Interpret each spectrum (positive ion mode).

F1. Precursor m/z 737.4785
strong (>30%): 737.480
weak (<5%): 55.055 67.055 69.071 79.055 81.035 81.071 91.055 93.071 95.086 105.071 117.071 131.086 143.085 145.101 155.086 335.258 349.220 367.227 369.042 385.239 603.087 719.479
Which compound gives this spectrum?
Fragments with one fitting formula: 155.086 C12H11+, 145.101 C11H13+, 143.085 C11H11+, 131.086 C10H11+. No confident formula. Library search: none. CE 27.5.

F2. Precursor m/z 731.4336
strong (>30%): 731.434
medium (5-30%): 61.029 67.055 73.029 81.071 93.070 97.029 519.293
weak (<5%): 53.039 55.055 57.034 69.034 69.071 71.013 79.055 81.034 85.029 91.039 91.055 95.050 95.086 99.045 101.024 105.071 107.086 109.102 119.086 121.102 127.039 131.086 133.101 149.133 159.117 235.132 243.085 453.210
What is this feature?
Likely formula C39H64O11 ([M+Na]+, ion C39H64NaO11+). Confidence 0.81. CE 27.5.

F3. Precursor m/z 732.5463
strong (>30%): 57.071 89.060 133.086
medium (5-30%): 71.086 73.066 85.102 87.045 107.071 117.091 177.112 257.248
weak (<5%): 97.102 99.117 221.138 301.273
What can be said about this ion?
Likely formula C36H74O13 ([M+NH4]+, ion C36H78NO13+). Confidence 0.90. CE 27.5.
Candidates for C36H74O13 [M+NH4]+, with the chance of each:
CCCCCCCCCCCCOCCOCCOCCOCCOCCOCCOCCOCCOCCOCCOCCOCCO: 0.46
other: 0.54

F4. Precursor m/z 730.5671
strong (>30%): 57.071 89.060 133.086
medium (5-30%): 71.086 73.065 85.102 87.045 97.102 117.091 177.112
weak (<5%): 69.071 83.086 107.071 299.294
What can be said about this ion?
Ion formula probably C37H80NO12+. Confidence 0.58. CE 27.5.
Candidates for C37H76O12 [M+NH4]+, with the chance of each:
CCCCCCCCCCCCCCCOCCOCCOCCOCCOCCOCCOCCOCCOCCOCCOCCO: 0.50
other: 0.50

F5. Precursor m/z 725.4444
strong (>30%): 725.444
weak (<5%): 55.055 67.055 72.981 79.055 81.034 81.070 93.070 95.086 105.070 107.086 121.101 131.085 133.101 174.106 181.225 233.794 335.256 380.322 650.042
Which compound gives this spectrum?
Fragments with one fitting formula: 133.101 C10H13+, 131.085 C10H11+, 121.101 C9H13+, 107.086 C8H11+, 105.070 C8H9+, 93.070 C7H9+, 81.070 C6H9+. No confident formula. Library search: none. CE 27.5.

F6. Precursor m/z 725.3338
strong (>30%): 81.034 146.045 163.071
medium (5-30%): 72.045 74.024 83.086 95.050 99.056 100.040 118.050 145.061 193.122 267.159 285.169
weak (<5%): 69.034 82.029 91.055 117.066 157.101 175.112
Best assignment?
Fragments with one fitting formula: 146.045 C5H8NO4+, 145.061 C5H9N2O3+, 118.050 C4H8NO3+, 100.040 C4H6NO2+, 99.056 C4H7N2O+, 95.050 C6H7O+. No confident formula. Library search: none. CE 27.5.

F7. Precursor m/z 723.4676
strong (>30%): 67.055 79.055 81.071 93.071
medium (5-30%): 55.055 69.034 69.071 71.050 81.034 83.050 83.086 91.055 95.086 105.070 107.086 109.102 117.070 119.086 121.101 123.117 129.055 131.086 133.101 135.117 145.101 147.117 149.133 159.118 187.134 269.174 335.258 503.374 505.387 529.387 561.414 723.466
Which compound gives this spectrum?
Precursor loses C6H10O5 to 561.414. Ion formula probably C40H67O11+. Confidence 0.56. CE 27.5.

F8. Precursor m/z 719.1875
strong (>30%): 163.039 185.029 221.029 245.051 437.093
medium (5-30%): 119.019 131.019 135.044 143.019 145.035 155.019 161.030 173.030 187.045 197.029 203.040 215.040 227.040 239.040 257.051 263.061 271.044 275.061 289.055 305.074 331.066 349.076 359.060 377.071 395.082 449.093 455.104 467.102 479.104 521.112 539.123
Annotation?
Precursor loses C12H20O10 to 395.082. Candidate ion formulas, none certain: C39H31N2O12+ 0.12. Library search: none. CE 27.5.

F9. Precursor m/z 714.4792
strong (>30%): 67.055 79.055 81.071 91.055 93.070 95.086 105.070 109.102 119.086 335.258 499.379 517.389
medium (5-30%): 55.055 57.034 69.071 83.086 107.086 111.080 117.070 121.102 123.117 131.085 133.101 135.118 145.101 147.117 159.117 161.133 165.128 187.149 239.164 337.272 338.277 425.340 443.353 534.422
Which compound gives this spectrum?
Fragments with one fitting formula: 133.101 C10H13+, 121.102 C9H13+, 119.086 C9H11+, 109.102 C8H13+, 107.086 C8H11+, 105.070 C8H9+, 95.086 C7H11+, 93.070 C7H9+. No confident formula. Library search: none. CE 27.5.

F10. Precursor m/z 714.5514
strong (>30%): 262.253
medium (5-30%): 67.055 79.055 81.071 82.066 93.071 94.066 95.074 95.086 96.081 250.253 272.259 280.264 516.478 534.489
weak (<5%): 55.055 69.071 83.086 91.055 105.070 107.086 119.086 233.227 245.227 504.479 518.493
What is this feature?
Precursor loses C6H12O6 to 534.489. A weak lead: HexCer 34:2;O3, C40H75NO9, [M+H]+. Confidence 0.61. CE 27.5.

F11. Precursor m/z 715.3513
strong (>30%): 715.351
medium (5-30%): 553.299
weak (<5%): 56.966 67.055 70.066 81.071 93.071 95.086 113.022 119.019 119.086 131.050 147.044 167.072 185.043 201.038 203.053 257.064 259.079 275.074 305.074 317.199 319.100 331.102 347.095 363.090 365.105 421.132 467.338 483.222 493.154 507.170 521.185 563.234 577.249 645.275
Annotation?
Precursor loses C6H10O5 to 553.299. Fragments with one fitting formula: 95.086 C7H11+. No confident formula. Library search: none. CE 27.5.

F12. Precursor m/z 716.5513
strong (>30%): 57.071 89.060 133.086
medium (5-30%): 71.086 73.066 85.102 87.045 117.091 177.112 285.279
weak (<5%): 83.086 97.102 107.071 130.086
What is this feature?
[M+NH4]+ of C36H74O12; a weak lead is CCCCCCCCCCCCCCOCCOCCOCCOCCOCCOCCOCCOCCOCCOCCOCCO or something close to it. Likely class: Organooxygen compounds. Confidence 0.56. CE 27.5.
Candidates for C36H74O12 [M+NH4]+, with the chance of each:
CCCCCCCCCCCCCCOCCOCCOCCOCCOCCOCCOCCOCCOCCOCCOCCO: 0.56
other: 0.44

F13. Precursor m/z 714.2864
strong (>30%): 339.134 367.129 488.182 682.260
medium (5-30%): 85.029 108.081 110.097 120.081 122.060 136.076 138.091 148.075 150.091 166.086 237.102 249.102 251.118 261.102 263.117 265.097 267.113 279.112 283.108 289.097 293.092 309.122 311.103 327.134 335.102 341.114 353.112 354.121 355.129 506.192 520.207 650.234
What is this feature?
Precursor loses CH4O to 682.260. Likely formula C35H43N3O13 ([M+H]+, ion C35H44N3O13+). Confidence 0.81. CE 27.5.

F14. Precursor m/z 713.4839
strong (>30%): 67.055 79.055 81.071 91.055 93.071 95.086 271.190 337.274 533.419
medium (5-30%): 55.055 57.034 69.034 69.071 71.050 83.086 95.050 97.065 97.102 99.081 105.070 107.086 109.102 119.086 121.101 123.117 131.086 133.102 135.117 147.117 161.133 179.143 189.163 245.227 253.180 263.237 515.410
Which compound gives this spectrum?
Fragments with one fitting formula: 161.133 C12H17+, 135.117 C10H15+, 133.102 C10H13+, 119.086 C9H11+, 109.102 C8H13+, 107.086 C8H11+, 95.086 C7H11+, 91.055 C7H7+. Often a marker: 91.055 (benzyl or tropylium); isomers are possible. No confident formula. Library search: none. CE 27.5.

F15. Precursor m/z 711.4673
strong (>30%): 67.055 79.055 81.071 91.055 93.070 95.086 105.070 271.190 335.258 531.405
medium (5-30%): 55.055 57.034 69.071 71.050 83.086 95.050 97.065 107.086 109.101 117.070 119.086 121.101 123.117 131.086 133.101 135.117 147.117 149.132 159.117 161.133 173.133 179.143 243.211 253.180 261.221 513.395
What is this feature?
Precursor loses C6H12O6 to 531.405. Fragments with one fitting formula: 161.133 C12H17+, 119.086 C9H11+, 109.101 C8H13+, 107.086 C8H11+, 105.070 C8H9+, 95.086 C7H11+, 93.070 C7H9+, 91.055 C7H7+. Often a marker: 91.055 (benzyl or tropylium); isomers are possible. No confident formula. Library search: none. CE 27.5.

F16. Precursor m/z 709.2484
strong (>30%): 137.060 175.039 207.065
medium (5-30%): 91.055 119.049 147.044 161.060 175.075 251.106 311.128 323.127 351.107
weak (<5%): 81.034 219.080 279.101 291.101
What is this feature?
Ion formula probably C37H41O14+. Confidence 0.78. CE 27.5.

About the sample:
Source given for the study: Hemerocallis fulva
MS platform: Q Exactive
Data set: Reference metabolome of Hemerocallis fulva, several tissues, redundant spectra removed
